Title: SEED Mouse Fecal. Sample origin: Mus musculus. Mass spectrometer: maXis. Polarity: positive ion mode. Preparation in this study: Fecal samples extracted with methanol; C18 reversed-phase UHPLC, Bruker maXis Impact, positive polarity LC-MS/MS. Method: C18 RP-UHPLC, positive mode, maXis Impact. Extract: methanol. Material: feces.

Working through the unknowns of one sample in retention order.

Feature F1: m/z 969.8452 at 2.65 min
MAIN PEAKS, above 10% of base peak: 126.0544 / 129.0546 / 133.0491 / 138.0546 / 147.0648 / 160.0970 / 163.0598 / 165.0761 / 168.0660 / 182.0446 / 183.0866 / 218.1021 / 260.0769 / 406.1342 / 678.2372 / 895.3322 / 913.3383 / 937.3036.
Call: Small ions: 168.0660 C8H10NO3+, 160.0970 C7H14NO3+.

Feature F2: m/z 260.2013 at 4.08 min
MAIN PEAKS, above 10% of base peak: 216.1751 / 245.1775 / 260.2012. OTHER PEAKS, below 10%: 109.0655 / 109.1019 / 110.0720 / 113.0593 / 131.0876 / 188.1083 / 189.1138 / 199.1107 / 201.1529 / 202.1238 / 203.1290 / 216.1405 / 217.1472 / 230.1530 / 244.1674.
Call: Ion formula probably C17H26NO+. (p = 0.83).
Peak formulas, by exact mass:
260.2012 = precursor
245.1775 = C16H23NO+•
230.1530 = C15H20NO+ loss of C2H6
217.1472 = C14H19NO+•
216.1751 = C15H22N+ loss of C2H4O
189.1138 = C12H15NO+•
109.1019 = C8H13+
109.0655 = C7H9O+

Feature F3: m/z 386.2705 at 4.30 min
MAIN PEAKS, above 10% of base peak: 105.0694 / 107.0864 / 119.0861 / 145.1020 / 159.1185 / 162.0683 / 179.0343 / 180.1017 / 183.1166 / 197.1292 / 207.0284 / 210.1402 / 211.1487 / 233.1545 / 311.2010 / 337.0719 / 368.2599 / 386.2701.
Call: Losses from the precursor: H2O to 368.2599. Small ions: 119.0861 C9H11+, 105.0694 C8H9+.

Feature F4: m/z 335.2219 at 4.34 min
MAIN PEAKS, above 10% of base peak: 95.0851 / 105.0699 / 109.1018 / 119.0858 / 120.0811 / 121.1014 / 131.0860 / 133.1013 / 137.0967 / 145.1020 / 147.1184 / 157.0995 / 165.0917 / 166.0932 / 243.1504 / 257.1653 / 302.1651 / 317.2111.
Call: Losses from the precursor: H2O to 317.2111. Small ions: 165.0917 C10H13O2+, 145.1020 C11H13+, 137.0967 C9H13O+, 133.1013 C10H13+, 131.0860 C10H11+, 121.1014 C9H13+, 120.0811 C8H10N+, 119.0858 C9H11+, 109.1018 C8H13+, 105.0699 C8H9+, 95.0851 C7H11+.

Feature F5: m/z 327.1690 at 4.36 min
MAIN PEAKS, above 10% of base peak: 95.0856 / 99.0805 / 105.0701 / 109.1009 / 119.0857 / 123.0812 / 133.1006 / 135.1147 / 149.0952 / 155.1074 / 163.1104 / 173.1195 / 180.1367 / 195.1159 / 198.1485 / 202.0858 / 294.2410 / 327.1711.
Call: Small ions: 155.1074 C9H15O2+, 133.1006 C10H13+, 123.0812 C8H11O+, 119.0857 C9H11+, 109.1009 C8H13+, 105.0701 C8H9+, 99.0805 C6H11O+, 95.0856 C7H11+. Tentative formulas, best first: C19H23N2O3+, score 0.13.

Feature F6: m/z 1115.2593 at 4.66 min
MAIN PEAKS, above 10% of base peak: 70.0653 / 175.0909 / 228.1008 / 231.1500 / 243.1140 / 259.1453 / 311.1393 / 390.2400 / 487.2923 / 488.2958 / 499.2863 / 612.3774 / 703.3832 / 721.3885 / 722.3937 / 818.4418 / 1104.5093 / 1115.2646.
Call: Small ions: 70.0653 C4H8N+. Often a marker: 70.0653 (proline immonium); isomers are possible.

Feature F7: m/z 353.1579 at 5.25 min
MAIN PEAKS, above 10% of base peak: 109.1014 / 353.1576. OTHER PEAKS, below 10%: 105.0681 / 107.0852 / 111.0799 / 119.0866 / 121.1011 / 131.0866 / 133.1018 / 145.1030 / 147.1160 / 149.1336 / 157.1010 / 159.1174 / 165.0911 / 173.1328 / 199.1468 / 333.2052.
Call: Ion formula probably C16H26NaO7+. A better scan would help confirm this. (p = 0.73).
Peak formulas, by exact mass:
353.1576 = precursor
173.1328 = C13H17+
165.0911 = C10H13O2+
159.1174 = C12H15+
157.1010 = C12H13+
147.1160 = C11H15+
133.1018 = C10H13+
121.1011 = C9H13+
111.0799 = C7H11O+
109.1014 = C8H13+
107.0852 = C8H11+

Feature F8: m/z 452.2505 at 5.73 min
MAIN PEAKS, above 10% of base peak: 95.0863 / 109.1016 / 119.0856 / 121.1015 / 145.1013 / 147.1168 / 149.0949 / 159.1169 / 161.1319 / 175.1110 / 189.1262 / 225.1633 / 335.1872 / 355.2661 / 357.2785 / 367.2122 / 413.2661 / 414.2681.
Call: Small ions: 161.1319 C12H17+, 159.1169 C12H15+, 147.1168 C11H15+, 145.1013 C11H13+, 121.1015 C9H13+, 119.0856 C9H11+, 109.1016 C8H13+, 95.0863 C7H11+.
